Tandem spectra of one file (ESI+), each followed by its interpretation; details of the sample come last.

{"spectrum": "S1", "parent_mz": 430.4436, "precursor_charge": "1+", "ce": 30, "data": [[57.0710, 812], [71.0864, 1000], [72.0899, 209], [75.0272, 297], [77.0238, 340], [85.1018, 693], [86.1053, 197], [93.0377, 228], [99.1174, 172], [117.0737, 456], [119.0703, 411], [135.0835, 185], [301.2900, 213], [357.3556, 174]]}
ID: Low-mass fragments fit 119.0703 C5H11O3+, 99.1174 C7H15+, 85.1018 C6H13+, 77.0238 C2H5O3+. No formula scored well. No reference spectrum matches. RT = 6.6 min

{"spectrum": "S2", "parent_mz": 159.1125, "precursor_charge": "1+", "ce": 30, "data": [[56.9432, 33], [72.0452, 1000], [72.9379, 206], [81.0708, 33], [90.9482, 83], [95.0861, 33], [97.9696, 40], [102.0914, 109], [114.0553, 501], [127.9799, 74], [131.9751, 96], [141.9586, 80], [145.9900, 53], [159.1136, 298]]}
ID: Tentatively N,N-dimethylmorpholine-4-carboxamide, CN(C)C(=O)N1CCOCC1 (C7H14N2O2, [M+H]+). RT = 6.6 min.
Peak assignments: m/z 72.0452 C3H6NO+ (C4H9NO lost); m/z 102.0914 C5H12NO+ (C2H3NO lost); m/z 114.0553 C5H8NO2+ (C2H7N lost); m/z 159.1136 C7H15N2O2+ (precursor)
Ranked candidates for C7H14N2O2 [M+H]+: N,N-dimethylmorpholine-4-carboxamide, CN(C)C(=O)N1CCOCC1, p=0.54; something else, p=0.46

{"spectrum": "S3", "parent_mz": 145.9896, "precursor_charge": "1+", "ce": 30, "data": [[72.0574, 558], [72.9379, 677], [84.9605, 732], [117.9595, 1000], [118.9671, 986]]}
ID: Likely inorganic or metal-containing ion. RT = 6.6 min

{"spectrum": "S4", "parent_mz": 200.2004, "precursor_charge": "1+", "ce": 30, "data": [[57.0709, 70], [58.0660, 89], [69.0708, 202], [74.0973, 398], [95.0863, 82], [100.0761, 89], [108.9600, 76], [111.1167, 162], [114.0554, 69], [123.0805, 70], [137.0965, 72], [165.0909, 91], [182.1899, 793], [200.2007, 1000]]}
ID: Ion formula C12H26NO+; adduct and structure open. RT = 6.6 min.
Peak assignments: m/z 57.0709 C4H9+; m/z 58.0660 C3H8N+; m/z 69.0708 C5H9+; m/z 74.0973 C4H12N+; m/z 95.0863 C7H11+; m/z 100.0761 C5H10NO+; m/z 111.1167 C8H15+ (C4H11NO lost); m/z 200.2007 C12H26NO+ (precursor)

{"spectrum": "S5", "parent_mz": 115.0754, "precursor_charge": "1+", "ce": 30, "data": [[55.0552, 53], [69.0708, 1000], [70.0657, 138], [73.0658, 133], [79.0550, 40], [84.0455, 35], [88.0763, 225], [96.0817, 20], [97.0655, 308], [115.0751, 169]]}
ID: Neutral losses: H2O to 97.0655, C2H2O to 73.0658, CH2O2 to 69.0708. Low-mass fragments fit 97.0655 C6H9O+, 70.0657 C4H8N+. No formula scored well. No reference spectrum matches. RT = 6.6 min

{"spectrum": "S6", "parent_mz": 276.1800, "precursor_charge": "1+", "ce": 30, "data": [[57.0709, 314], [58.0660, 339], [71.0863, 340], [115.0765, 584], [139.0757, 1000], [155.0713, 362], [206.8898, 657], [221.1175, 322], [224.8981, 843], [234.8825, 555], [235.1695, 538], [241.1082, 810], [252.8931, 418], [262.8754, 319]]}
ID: Best ion formula, uncertain: C13H26NO5+. A better scan would help confirm this. Much of the strong signal is not assigned to this ion. RT = 6.6 min

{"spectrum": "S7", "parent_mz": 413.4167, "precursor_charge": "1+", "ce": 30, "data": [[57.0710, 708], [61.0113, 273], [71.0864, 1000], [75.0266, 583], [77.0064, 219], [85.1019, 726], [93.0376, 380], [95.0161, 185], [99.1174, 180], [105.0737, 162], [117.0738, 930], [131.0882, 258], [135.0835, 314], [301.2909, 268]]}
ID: Low-mass fragments fit 99.1174 C7H15+, 85.1019 C6H13+. No formula scored well. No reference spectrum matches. RT = 6.7 min

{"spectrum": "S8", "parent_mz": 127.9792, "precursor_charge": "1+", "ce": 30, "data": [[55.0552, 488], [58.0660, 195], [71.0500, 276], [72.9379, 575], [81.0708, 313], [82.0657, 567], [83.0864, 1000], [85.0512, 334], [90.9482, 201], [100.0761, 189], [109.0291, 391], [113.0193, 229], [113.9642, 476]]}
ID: No formula scored well. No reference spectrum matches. RT = 6.7 min

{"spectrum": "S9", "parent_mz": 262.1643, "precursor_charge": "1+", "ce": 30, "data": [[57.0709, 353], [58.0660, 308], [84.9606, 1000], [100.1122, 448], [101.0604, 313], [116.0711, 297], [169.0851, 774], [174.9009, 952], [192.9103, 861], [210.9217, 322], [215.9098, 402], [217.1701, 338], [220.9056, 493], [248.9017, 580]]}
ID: Ion formula C12H24NO5+; adduct and structure open. A better scan would help confirm this. Much of the strong signal is not assigned to this ion. RT = 6.7 min

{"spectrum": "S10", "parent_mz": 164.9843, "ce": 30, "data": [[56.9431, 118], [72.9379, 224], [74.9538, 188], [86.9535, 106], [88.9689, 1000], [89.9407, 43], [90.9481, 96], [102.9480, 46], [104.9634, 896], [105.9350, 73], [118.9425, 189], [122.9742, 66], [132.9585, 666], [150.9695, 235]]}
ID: Likely inorganic or metal-containing ion. RT = 6.7 min

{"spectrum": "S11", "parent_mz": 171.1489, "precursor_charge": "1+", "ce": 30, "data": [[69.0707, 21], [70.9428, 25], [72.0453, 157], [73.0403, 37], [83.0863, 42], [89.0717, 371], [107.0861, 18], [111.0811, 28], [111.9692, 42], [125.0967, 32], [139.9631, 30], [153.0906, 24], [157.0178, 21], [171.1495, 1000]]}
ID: Tentatively 3-Cyclohexyl-1,1-dimethylurea, CN(C)C(=O)NC1CCCCC1 (C9H18N2O, [M+H]+). RT = 6.7 min.
Peak assignments: m/z 69.0707 C5H9+; m/z 72.0453 C3H6NO+ (C6H13N lost); m/z 73.0403 C2H5N2O+ (C7H14 lost); m/z 83.0863 C6H11+ (C3H8N2O lost); m/z 89.0717 C3H9N2O+ (C6H10 lost); m/z 107.0861 C8H11+ (CH8N2O lost); m/z 111.0811 C7H11O+ (C2H8N2 lost); m/z 125.0967 C8H13O+ (CH6N2 lost); m/z 171.1495 C9H19N2O+ (precursor)
Ranked candidates for C9H18N2O [M+H]+: 3-Cyclohexyl-1,1-dimethylurea, CN(C)C(=O)NC1CCCCC1, p=0.62; something else, p=0.38

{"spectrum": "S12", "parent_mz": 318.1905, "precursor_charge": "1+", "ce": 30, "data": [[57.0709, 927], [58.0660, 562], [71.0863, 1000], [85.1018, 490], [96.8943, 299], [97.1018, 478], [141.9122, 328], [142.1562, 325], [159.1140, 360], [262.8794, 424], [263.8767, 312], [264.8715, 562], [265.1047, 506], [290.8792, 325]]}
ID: Best ion formula, uncertain: C15H28NO6+. A better scan would help confirm this. RT = 6.7 min

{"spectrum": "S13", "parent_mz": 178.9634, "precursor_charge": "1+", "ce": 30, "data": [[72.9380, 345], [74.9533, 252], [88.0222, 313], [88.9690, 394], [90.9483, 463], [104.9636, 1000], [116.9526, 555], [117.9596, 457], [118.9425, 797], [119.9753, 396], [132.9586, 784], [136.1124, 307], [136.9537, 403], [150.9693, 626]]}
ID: Likely inorganic or metal-containing ion. RT = 6.7 min

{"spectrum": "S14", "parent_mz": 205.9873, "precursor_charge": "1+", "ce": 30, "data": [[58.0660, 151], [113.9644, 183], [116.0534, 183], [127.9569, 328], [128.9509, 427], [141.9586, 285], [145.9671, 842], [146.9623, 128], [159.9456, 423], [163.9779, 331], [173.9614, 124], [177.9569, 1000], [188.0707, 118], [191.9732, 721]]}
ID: Likely inorganic or metal-containing ion. RT = 6.7 min

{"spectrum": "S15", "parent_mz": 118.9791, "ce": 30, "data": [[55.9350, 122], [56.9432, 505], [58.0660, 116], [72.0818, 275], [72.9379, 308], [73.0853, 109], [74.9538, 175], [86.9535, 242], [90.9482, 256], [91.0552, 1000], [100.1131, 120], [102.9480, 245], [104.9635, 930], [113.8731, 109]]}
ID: Likely inorganic or metal-containing ion. RT = 6.7 min

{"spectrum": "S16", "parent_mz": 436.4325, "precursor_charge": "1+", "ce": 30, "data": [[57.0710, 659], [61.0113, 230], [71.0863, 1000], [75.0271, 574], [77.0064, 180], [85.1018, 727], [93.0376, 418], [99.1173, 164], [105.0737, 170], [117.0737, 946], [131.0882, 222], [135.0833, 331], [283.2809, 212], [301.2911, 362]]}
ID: Low-mass fragments fit 99.1173 C7H15+, 85.1018 C6H13+, 71.0863 C5H11+. No formula scored well. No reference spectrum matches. RT = 6.7 min

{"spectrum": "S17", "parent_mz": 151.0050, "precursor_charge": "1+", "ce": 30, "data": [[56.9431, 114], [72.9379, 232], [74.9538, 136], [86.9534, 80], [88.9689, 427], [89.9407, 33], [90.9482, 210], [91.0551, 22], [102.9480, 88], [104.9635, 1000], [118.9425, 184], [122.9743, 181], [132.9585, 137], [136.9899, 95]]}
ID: Likely inorganic or metal-containing ion. RT = 6.7 min

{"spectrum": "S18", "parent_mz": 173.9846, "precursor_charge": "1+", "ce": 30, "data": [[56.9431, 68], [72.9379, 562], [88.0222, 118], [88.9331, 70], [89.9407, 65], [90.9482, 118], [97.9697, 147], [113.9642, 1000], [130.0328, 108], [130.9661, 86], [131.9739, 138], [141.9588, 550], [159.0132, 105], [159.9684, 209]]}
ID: Likely inorganic or metal-containing ion. RT = 6.7 min

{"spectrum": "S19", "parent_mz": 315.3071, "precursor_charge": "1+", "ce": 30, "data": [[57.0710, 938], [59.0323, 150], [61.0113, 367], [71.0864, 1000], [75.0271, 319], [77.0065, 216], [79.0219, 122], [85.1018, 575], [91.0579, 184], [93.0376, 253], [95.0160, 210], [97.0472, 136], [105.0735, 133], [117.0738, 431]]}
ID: Low-mass fragments fit 85.1018 C6H13+. No formula scored well. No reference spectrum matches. RT = 6.7 min

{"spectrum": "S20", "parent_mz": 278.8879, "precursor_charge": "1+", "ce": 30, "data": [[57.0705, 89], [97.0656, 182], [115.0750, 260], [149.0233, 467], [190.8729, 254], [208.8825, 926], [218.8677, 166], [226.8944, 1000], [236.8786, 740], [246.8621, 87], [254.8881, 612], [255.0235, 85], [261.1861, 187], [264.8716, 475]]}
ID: Likely inorganic or metal-containing ion. RT = 6.7 min

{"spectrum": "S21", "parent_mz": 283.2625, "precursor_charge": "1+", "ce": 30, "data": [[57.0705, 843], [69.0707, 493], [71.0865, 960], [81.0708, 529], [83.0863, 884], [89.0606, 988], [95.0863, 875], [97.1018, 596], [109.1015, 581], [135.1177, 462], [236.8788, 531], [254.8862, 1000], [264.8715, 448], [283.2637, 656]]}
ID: Ion formula C18H35O2+; adduct and structure open. Likely class: Fatty Acyls. RT = 6.7 min.
Peak assignments: m/z 57.0705 C4H9+; m/z 69.0707 C5H9+; m/z 71.0865 C5H11+; m/z 81.0708 C6H9+; m/z 83.0863 C6H11+; m/z 95.0863 C7H11+; m/z 97.1018 C7H13+; m/z 109.1015 C8H13+; m/z 135.1177 C10H15+; m/z 283.2637 C18H35O2+ (precursor)

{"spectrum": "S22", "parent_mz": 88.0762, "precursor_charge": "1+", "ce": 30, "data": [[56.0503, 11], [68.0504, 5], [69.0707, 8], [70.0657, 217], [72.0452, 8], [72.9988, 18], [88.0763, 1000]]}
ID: Ion formula C4H10NO+; adduct and structure open. RT = 6.7 min.
Peak assignments: m/z 56.0503 C3H6N+ (CH4O lost); m/z 70.0657 C4H8N+ (H2O lost); m/z 88.0763 C4H10NO+ (precursor)
Ranked candidates: Diethanolamine, OCCNCCO as [M+H-H2O]+, p=0.28; 1,2-dimethylaziridin-2-ol, CN1CC1(C)O as [M+H]+, p=0.05; 2-(1-Aziridinyl)ethanol, OCCN1CC1 as [M+H]+, p=0.04; something else, p=0.63

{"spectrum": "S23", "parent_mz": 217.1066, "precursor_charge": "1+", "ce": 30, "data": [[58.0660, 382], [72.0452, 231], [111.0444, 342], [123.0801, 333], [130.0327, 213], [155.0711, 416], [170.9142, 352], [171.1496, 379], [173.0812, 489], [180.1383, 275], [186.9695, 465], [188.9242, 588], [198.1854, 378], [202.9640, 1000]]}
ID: Best ion formula, uncertain: C10H17O5+. Much of the strong signal is not assigned to this ion. RT = 6.7 min

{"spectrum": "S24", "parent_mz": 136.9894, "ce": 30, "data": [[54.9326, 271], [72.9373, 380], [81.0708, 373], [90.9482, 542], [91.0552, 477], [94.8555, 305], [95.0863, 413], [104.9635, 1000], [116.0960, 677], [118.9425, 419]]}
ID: Reads as iron adduct ion (FeC2H9O3+). RT = 6.7 min

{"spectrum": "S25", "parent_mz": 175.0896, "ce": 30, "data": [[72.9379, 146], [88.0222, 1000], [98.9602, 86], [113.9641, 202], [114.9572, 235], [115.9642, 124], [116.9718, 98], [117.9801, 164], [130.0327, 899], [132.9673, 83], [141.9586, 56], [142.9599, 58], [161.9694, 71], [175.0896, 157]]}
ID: Tentatively N,N-dimethylmorpholine-4-carbothioamide, CN(C)C(=S)N1CCOCC1 (C7H14N2OS, [M+H]+). RT = 6.7 min.
Peak assignments: m/z 88.0222 C3H6NS+ (C4H9NO lost); m/z 130.0327 C5H8NOS+ (C2H7N lost); m/z 175.0896 C7H15N2OS+ (precursor)
Ranked candidates for C7H14N2OS [M+H]+: N,N-dimethylmorpholine-4-carbothioamide, CN(C)C(=S)N1CCOCC1, p=0.54; something else, p=0.46

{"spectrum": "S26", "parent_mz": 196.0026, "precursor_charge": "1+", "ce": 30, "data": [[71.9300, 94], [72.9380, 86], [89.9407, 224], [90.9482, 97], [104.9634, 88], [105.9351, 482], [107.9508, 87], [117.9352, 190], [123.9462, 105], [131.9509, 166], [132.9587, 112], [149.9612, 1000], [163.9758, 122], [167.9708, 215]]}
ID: Likely inorganic or metal-containing ion. RT = 6.7 min

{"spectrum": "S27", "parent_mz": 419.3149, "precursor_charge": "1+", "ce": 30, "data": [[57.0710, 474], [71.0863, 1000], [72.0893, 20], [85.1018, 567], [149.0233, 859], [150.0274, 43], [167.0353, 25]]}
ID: Low-mass fragments fit 85.1018 C6H13+, 71.0863 C5H11+. No formula scored well. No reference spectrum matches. RT = 6.7 min

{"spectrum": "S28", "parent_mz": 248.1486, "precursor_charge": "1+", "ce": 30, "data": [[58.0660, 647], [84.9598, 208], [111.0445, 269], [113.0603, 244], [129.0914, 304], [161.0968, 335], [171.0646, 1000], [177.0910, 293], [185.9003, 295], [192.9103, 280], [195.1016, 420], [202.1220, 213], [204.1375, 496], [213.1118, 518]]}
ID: Ion formula C11H22NO5+; adduct and structure open. A better scan would help confirm this. RT = 6.7 min

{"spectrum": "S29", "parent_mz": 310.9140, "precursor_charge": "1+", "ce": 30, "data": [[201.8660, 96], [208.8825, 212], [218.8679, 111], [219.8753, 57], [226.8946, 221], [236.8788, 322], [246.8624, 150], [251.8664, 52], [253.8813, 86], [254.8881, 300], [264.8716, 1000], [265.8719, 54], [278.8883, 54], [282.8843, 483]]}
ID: Likely inorganic or metal-containing ion. RT = 6.7 min

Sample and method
Source: Homo sapiens
MS platform: Agilent 6545 QTOF
Genotype: control (empty vector)
Extract: 80% methanol
Strain: MDA-MB-231
Material: breast cancer cells
This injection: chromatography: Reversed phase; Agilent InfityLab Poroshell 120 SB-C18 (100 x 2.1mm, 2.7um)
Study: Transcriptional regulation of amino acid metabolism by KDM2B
